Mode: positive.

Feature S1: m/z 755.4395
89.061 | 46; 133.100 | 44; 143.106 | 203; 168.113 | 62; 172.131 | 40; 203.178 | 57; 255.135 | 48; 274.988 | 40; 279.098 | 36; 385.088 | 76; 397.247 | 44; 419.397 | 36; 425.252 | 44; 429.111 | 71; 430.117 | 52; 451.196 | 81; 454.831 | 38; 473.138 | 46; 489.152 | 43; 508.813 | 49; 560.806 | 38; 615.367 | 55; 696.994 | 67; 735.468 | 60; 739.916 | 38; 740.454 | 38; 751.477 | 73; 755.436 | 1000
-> By mass alone: 168.113 C8H14N3O+, 89.061 C4H9O2+. Commonly read as 89.061 (polyethylene glycol unit), though other structures fit. Elutes at 4.5 min.

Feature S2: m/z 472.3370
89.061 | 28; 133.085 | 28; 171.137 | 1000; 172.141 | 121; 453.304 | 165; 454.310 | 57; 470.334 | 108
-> Candidate ion formulas, none certain: C24H46N3O6+ (score 0.27, explains 45%). Elutes at 5.0 min.

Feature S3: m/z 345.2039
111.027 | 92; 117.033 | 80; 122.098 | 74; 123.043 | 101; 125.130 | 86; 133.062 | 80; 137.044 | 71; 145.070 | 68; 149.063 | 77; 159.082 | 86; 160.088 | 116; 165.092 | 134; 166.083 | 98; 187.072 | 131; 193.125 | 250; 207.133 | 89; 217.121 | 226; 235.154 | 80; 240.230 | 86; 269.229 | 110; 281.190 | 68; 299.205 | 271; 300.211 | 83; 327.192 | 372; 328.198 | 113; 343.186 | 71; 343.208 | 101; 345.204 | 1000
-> Composition C21H29O4+; not identified further. A better scan would help confirm this. Elutes at 6.0 min.

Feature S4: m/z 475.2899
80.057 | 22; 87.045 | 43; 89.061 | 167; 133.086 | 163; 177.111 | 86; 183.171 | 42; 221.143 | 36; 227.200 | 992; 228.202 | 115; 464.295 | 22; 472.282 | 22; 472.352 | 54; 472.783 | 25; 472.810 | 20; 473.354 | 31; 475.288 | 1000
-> By mass alone: 133.086 C6H13O3+, 89.061 C4H9O2+. Commonly read as 133.086 (polyethylene glycol unit), 89.061 (polyethylene glycol unit), though other structures fit. Elutes at 6.2 min.

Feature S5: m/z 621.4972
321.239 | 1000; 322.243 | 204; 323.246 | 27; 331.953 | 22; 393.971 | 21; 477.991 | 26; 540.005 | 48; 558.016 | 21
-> Best ion formula, uncertain: C36H68NaO6+. The selected precursor is its M+2 isotope peak. Elutes at 6.7 min.

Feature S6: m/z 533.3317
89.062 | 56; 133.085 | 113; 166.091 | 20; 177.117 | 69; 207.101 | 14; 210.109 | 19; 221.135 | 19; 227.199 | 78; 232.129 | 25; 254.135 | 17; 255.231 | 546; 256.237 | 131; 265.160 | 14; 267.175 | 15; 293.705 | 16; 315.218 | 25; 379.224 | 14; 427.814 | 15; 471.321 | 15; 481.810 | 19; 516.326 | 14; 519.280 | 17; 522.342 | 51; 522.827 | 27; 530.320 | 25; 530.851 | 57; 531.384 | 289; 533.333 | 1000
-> Best ion formula, uncertain: C27H49O10+. The call may need more than this one scan. Elutes at 6.8 min.

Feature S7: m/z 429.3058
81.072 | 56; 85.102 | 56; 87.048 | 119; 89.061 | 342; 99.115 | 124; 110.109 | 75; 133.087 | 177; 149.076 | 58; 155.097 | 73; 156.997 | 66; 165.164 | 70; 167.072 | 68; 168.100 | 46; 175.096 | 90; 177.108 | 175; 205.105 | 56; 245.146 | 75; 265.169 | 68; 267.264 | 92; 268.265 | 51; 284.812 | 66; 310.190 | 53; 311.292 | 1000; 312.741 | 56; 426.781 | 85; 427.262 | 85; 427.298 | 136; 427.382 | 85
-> By mass alone: 165.164 C12H21+, 133.087 C6H13O3+, 85.102 C6H13+. Commonly read as 133.087 (polyethylene glycol unit), though other structures fit. Elutes at 8.0 min.

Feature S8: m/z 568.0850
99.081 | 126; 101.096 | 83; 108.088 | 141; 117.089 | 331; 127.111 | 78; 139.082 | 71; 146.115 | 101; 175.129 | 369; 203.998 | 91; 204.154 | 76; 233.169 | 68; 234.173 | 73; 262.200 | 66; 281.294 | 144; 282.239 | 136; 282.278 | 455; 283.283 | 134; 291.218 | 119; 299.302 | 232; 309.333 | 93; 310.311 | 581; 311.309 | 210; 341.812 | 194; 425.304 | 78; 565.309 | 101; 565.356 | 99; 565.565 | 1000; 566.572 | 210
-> By mass alone: 101.096 C6H13O+. Elutes at 9.0 min.

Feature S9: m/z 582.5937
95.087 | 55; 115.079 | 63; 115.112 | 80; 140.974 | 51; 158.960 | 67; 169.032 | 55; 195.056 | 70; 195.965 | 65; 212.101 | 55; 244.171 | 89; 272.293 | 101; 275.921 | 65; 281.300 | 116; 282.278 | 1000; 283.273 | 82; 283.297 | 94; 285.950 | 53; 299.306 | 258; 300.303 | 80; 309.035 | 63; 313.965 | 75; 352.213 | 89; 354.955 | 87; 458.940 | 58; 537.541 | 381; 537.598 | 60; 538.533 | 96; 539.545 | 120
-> Best ion formula, uncertain: C36H76N3O2+. A better scan would help confirm this. Elutes at 10.5 min.

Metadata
Organism: Homo sapiens
MS platform: maXis impact HD
Material: stool (fecal swab)
Method: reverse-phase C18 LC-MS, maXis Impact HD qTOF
Extract: 90% ethanol-water
Project: American Gut Phase 1 - Metabolomics
Keywords: human, stool, fecal, metabolome
